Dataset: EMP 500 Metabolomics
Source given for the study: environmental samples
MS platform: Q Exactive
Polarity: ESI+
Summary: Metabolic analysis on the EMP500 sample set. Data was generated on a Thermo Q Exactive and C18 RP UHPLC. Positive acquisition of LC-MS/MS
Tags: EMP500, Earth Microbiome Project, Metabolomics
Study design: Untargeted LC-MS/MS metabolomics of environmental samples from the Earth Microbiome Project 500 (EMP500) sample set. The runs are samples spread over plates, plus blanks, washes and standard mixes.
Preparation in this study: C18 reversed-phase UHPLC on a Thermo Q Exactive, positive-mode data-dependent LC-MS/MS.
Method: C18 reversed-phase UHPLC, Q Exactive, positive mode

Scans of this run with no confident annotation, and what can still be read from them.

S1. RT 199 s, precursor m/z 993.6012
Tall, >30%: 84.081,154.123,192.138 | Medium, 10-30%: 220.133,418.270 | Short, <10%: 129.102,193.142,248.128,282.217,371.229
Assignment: Small ions: 154.123 C9H16NO+, 84.081 C5H10N+.

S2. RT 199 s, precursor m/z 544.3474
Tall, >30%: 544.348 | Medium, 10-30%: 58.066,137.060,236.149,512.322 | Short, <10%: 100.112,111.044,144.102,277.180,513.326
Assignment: Best ion formula, uncertain: C28H50NO9+. This scan alone may not settle the call.
Peak formulas, by exact mass: m/z 544.348 C28H50NO9+ precursor; m/z 512.322 C27H46NO8+ (CH4O lost); m/z 277.180 C17H25O3+; m/z 236.149 C10H22NO5+; m/z 137.060 C8H9O2+; m/z 111.044 C6H7O2+

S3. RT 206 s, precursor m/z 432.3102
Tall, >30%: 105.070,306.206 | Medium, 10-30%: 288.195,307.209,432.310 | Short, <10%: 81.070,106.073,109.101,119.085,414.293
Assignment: Ion C26H42NO4+, likely [M+H]+ of C26H41NO4; structure open.
Peak formulas, by exact mass: m/z 432.310 C26H42NO4+ precursor; m/z 306.206 C18H28NO3+ (C8H14O lost); m/z 288.195 C18H26NO2+ (C8H16O2 lost); m/z 105.070 C8H9+

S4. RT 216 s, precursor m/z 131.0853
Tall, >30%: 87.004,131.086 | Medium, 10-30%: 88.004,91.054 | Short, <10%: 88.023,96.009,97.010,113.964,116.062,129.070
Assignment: Best ion formula, uncertain: C10H11+.

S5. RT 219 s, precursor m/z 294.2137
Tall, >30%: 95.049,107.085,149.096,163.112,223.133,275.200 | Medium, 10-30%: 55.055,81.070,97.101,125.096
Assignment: Composition C18H29O3+; not identified further. Class: Fatty Acyls. The selected precursor is its M+1 isotope peak.

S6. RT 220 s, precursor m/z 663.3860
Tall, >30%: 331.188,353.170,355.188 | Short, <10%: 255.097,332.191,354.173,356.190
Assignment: Best ion formula, uncertain: C38H56NaO8+. This ion alone may not settle the call.
Peak formulas, by exact mass: m/z 355.188 C20H28NaO4+; m/z 331.188 C18H28NaO4+

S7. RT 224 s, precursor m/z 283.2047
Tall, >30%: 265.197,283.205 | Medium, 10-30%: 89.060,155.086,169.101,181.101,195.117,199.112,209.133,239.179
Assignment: Composition C20H27O+; not identified further.
Peak formulas, by exact mass: m/z 283.205 C20H27O+ precursor; m/z 239.179 C18H23+ (C2H4O lost); m/z 209.133 C16H17+ (C4H10O lost); m/z 199.112 C14H15O+ (C6H12 lost); m/z 195.117 C15H15+ (C5H12O lost); m/z 181.101 C14H13+ (C6H14O lost); m/z 169.101 C13H13+ (C7H14O lost); m/z 155.086 C12H11+ (C8H16O lost)

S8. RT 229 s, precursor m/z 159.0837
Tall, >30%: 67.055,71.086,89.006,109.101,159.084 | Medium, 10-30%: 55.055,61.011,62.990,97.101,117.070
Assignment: Best ion formula, uncertain: C8H15OS+.
Peak formulas, by exact mass: m/z 159.084 C8H15OS+ precursor; m/z 109.101 C8H13+ (H2OS lost); m/z 97.101 C7H13+ (CH2OS lost); m/z 89.006 C3H5OS+ (C5H10 lost); m/z 71.086 C5H11+ (C3H4OS lost); m/z 67.055 C5H7+ (C3H8OS lost); m/z 62.990 CH3OS+ (C7H12 lost); m/z 61.011 C2H5S+ (C6H10O lost); m/z 55.055 C4H7+ (C4H8OS lost)

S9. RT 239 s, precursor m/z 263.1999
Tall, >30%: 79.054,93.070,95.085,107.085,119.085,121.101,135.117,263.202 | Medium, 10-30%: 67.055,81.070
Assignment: A weak lead: FA 17:3;O, C17H28O3, [M+H-H2O]+.
Peak formulas, by exact mass: m/z 263.202 C17H27O2+ precursor; m/z 135.117 C10H15+ (C7H12O2 lost); m/z 121.101 C9H13+ (C8H14O2 lost); m/z 119.085 C9H11+ (C8H16O2 lost); m/z 107.085 C8H11+ (C9H16O2 lost); m/z 95.085 C7H11+ (C10H16O2 lost); m/z 93.070 C7H9+ (C10H18O2 lost); m/z 81.070 C6H9+ (C11H18O2 lost); m/z 79.054 C6H7+ (C11H20O2 lost); m/z 67.055 C5H7+ (C12H20O2 lost)

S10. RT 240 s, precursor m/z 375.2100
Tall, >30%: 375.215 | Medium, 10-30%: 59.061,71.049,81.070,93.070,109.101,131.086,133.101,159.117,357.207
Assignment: Small ions: 159.117 C12H15+, 133.101 C10H13+, 131.086 C10H11+, 109.101 C8H13+, 93.070 C7H9+, 81.070 C6H9+, 71.049 C4H7O+, 59.061 C2H7N2+.

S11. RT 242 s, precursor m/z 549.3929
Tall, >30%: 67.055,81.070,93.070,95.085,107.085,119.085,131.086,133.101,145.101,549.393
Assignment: Tentative formulas, best first: C36H53O4+ (score 0.77, explains 100%); C28H57N2O6S+ (score 0.15, explains 100%). Assuming C36H53O4+: assigned ions: 145.101 C11H13+, 133.101 C10H13+, 131.086 C10H11+, 119.085 C9H11+, 107.085 C8H11+, 95.085 C7H11+, 93.070 C7H9+, 81.070 C6H9+, 67.055 C5H7+.

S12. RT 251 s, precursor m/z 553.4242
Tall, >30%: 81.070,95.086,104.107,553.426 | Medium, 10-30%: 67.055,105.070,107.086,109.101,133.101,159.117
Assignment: Composition C36H57O4+; not identified further.
Peak formulas, by exact mass: m/z 553.426 C36H57O4+ precursor; m/z 159.117 C12H15+; m/z 133.101 C10H13+; m/z 109.101 C8H13+; m/z 107.086 C8H11+; m/z 105.070 C8H9+; m/z 95.086 C7H11+; m/z 81.070 C6H9+; m/z 67.055 C5H7+

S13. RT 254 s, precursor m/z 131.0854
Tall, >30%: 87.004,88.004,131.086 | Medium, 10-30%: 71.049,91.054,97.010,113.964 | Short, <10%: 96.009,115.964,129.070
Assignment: Composition C10H11+; not identified further. Much of the strong signal is not assigned to this ion.

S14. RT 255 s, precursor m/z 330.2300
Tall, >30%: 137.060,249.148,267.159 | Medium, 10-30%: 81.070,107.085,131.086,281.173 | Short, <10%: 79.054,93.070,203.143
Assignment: Small ions: 107.085 C8H11+, 93.070 C7H9+, 81.070 C6H9+, 79.054 C6H7+.

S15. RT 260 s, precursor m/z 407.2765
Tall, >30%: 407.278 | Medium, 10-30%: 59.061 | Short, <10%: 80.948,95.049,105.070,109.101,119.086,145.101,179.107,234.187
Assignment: Small ions: 145.101 C11H13+, 119.086 C9H11+, 109.101 C8H13+, 105.070 C8H9+, 95.049 C6H7O+, 59.061 C2H7N2+.

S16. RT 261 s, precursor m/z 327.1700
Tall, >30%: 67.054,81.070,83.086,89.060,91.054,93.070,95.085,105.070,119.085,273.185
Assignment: Best ion formula, uncertain: C19H23N2O3+. The call may need more than this one scan.
Peak formulas, by exact mass: m/z 119.085 C9H11+; m/z 105.070 C8H9+; m/z 95.085 C7H11+; m/z 93.070 C7H9+; m/z 91.054 C7H7+; m/z 83.086 C6H11+; m/z 81.070 C6H9+; m/z 67.054 C5H7+

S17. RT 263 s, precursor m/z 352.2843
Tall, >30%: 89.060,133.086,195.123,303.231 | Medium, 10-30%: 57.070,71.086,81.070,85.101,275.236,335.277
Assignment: Best ion formula, uncertain: C21H38NO3+.
Peak formulas, by exact mass: m/z 303.231 C20H31O2+ (CH7NO lost); m/z 275.236 C19H31O+ (C2H7NO2 lost); m/z 85.101 C6H13+; m/z 81.070 C6H9+; m/z 71.086 C5H11+; m/z 57.070 C4H9+

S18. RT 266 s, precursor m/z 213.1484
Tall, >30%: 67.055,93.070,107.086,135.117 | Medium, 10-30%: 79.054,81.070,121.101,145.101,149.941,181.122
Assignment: Ion C12H21O3+, likely [M+H]+ of C12H20O3; structure open.
Peak formulas, by exact mass: m/z 181.122 C11H17O2+ (CH4O lost); m/z 145.101 C11H13+ (CH8O3 lost); m/z 135.117 C10H15+ (C2H6O3 lost); m/z 121.101 C9H13+ (C3H8O3 lost); m/z 107.086 C8H11+ (C4H10O3 lost); m/z 93.070 C7H9+ (C5H12O3 lost); m/z 81.070 C6H9+ (C6H12O3 lost); m/z 79.054 C6H7+ (C6H14O3 lost); m/z 67.055 C5H7+ (C7H14O3 lost)

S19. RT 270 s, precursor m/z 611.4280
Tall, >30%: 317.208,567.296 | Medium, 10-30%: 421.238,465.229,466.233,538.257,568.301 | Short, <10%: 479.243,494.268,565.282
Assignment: Best ion formula, uncertain: C36H60NaO6+. This ion alone may not settle the call.

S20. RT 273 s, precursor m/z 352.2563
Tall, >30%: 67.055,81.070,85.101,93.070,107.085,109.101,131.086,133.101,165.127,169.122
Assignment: Ion C21H35O4+, likely [M+H]+ of C21H34O4; structure open. The selected precursor is its M+1 isotope peak.

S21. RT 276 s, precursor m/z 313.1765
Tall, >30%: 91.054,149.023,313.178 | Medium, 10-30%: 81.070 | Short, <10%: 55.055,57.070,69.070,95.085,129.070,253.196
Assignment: Best ion formula, uncertain: C18H26NaO3+. This ion alone may not settle the call.
Peak formulas, by exact mass: m/z 313.178 C18H26NaO3+ precursor; m/z 149.023 C8H5O3+ (C10H21Na lost); m/z 129.070 C10H9+ (C8H17NaO3 lost); m/z 95.085 C7H11+; m/z 91.054 C7H7+; m/z 81.070 C6H9+; m/z 69.070 C5H9+; m/z 57.070 C4H9+; m/z 55.055 C4H7+

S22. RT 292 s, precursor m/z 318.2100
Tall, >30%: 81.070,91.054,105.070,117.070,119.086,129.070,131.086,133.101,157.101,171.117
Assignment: Best ion formula, uncertain: C12H32NO8+. This ion alone may not settle the call.
Peak formulas, by exact mass: m/z 157.101 C12H13+ (H19NO8 lost); m/z 133.101 C10H13+ (C2H19NO8 lost); m/z 131.086 C10H11+ (C2H21NO8 lost); m/z 129.070 C10H9+ (C2H23NO8 lost); m/z 119.086 C9H11+ (C3H21NO8 lost); m/z 117.070 C9H9+; m/z 105.070 C8H9+; m/z 91.054 C7H7+; m/z 81.070 C6H9+

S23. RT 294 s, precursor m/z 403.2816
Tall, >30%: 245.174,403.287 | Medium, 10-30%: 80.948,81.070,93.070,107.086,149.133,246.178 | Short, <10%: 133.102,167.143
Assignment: Best ion formula, uncertain: C25H39O4+. This scan alone may not settle the call.
Peak formulas, by exact mass: m/z 403.287 C25H39O4+ precursor; m/z 245.174 C13H25O4+ (C12H14 lost); m/z 167.143 C11H19O+; m/z 149.133 C11H17+; m/z 133.102 C10H13+; m/z 107.086 C8H11+; m/z 93.070 C7H9+; m/z 81.070 C6H9+

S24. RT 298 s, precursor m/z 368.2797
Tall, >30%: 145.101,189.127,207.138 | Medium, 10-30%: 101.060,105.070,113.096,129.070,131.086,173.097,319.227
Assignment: Best ion formula, uncertain: C21H38NO4+.
Peak formulas, by exact mass: m/z 319.227 C20H31O3+ (CH7NO lost); m/z 207.138 C13H19O2+ (C8H19NO2 lost); m/z 189.127 C13H17O+ (C8H21NO3 lost); m/z 173.097 C12H13O+ (C9H25NO3 lost); m/z 145.101 C11H13+; m/z 131.086 C10H11+; m/z 129.070 C10H9+; m/z 113.096 C7H13O+; m/z 105.070 C8H9+; m/z 101.060 C5H9O2+

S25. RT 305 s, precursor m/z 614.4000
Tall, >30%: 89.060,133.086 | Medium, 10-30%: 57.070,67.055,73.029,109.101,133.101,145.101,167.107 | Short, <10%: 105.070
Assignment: Small ions: 145.101 C11H13+, 133.101 C10H13+, 133.086 C6H13O3+, 109.101 C8H13+, 105.070 C8H9+, 89.060 C4H9O2+, 73.029 C3H5O2+, 67.055 C5H7+, 57.070 C4H9+. Tentative formulas, best first: C31H56N3O9+ (score 0.13, explains 96%); C29H61NO10P+ (score 0.12, explains 100%).

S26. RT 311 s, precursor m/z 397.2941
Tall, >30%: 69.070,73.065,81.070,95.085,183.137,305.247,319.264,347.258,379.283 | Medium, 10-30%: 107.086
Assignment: Composition C23H41O5+; not identified further. This scan alone may not settle the call.
Peak formulas, by exact mass: m/z 379.283 C23H39O4+ (H2O lost); m/z 347.258 C22H35O3+ (CH6O2 lost); m/z 319.264 C21H35O2+ (C2H6O3 lost); m/z 305.247 C20H33O2+ (C3H8O3 lost); m/z 183.137 C11H19O2+; m/z 107.086 C8H11+; m/z 95.085 C7H11+; m/z 81.070 C6H9+; m/z 73.065 C4H9O+; m/z 69.070 C5H9+

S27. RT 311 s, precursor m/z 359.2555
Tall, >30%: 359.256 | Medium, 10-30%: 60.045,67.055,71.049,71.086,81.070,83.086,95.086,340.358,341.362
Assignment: Best ion formula, uncertain: C23H35O3+. This scan alone may not settle the call.
Peak formulas, by exact mass: m/z 359.256 C23H35O3+ precursor; m/z 95.086 C7H11+; m/z 83.086 C6H11+; m/z 81.070 C6H9+; m/z 71.086 C5H11+; m/z 71.049 C4H7O+; m/z 67.055 C5H7+

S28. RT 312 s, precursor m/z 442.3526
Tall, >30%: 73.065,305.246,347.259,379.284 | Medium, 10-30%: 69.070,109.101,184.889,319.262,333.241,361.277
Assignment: Best ion formula, uncertain: C25H48NO5+.
Peak formulas, by exact mass: m/z 379.284 C23H39O4+ (C2H9NO lost); m/z 347.259 C22H35O3+ (C3H13NO2 lost); m/z 109.101 C8H13+; m/z 73.065 C4H9O+; m/z 69.070 C5H9+

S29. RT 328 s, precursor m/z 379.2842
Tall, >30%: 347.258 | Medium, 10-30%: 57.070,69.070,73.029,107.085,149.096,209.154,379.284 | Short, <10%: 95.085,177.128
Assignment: Ion C23H39O4+, likely [M+H]+ of C23H38O4; structure open.
Peak formulas, by exact mass: m/z 379.284 C23H39O4+ precursor; m/z 347.258 C22H35O3+ (CH4O lost); m/z 209.154 C13H21O2+ (C10H18O2 lost); m/z 177.128 C12H17O+; m/z 149.096 C10H13O+; m/z 107.085 C8H11+; m/z 95.085 C7H11+; m/z 73.029 C3H5O2+; m/z 69.070 C5H9+; m/z 57.070 C4H9+

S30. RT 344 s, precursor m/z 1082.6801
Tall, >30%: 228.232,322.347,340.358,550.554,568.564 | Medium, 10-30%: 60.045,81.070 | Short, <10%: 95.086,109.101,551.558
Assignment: Small ions: 109.101 C8H13+, 95.086 C7H11+, 81.070 C6H9+, 60.045 C2H6NO+.

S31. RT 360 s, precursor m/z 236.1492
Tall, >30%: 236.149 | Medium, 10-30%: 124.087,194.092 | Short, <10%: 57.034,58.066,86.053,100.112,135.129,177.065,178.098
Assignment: Small ions: 124.087 C6H10N3+, 100.112 C6H14N+, 58.066 C3H8N+, 57.034 C3H5O+.

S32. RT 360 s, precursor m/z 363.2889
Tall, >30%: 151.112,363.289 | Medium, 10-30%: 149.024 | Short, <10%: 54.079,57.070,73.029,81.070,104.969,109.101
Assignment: Composition C23H39O3+; not identified further. This scan alone may not settle the call.
Peak formulas, by exact mass: m/z 363.289 C23H39O3+ precursor; m/z 151.112 C10H15O+; m/z 109.101 C8H13+; m/z 81.070 C6H9+; m/z 73.029 C3H5O2+; m/z 57.070 C4H9+

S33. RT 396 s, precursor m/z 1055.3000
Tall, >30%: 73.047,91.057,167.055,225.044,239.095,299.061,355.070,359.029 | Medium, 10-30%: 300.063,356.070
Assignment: Reads as siloxane background ion.

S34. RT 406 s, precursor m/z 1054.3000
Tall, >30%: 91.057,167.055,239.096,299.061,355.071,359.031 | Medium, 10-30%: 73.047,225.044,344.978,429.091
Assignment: Reads as siloxane background ion.
